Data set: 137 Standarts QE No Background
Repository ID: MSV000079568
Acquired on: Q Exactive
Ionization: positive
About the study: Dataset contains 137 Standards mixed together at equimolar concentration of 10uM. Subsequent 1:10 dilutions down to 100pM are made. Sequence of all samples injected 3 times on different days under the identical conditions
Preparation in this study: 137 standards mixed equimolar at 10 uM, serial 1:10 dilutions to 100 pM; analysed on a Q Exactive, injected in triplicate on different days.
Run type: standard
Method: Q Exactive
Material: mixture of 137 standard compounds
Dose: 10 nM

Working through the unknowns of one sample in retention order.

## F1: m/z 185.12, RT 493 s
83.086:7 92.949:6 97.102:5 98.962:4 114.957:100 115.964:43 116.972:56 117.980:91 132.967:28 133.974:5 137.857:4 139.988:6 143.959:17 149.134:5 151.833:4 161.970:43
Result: Likely inorganic or metal-containing ion. Confidence 0.80.

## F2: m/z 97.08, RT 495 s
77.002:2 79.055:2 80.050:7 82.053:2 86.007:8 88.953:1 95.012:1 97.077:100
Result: Unassigned.

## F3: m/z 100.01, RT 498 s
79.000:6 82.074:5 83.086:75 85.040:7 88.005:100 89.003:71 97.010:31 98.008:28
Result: No confident match or formula.

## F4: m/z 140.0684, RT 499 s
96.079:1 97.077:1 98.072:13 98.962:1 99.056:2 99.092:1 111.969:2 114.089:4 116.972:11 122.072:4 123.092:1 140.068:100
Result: Small ions: 99.056 C4H7N2O+.

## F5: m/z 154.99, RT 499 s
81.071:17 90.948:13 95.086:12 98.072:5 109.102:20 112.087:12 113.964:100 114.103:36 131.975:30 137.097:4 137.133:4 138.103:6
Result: Reads as iron adduct ion (FeC4H7N2O+). Confidence 0.92.

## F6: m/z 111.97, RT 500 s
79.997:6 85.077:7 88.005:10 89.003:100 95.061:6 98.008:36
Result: Not annotated.

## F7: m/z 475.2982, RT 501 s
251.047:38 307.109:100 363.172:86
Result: Unassigned.

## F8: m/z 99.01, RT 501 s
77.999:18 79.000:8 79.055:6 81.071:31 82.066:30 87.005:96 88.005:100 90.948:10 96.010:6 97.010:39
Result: No annotation.

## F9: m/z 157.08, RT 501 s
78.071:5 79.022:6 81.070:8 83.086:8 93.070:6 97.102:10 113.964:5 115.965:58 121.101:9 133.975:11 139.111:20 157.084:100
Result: Small ions: 97.102 C7H13+, 93.070 C7H9+, 83.086 C6H11+, 81.070 C6H9+.

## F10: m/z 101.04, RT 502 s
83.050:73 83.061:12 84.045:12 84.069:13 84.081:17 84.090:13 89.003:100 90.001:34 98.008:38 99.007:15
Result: No annotation.

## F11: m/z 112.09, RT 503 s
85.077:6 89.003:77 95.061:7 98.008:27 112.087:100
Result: Not annotated.

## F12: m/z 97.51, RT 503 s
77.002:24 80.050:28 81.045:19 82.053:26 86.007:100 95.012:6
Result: Unassigned.

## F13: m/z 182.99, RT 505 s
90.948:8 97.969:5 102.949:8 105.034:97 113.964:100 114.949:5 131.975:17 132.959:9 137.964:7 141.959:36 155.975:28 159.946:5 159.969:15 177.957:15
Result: Likely inorganic or metal-containing ion. Confidence 0.80.

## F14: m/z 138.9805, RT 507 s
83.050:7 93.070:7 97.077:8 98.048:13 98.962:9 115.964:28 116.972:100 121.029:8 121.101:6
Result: Reads as nickel adduct ion (NiC4H5N2+). Confidence 0.85.

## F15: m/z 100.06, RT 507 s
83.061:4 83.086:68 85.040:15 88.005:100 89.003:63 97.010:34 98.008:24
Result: Unassigned.
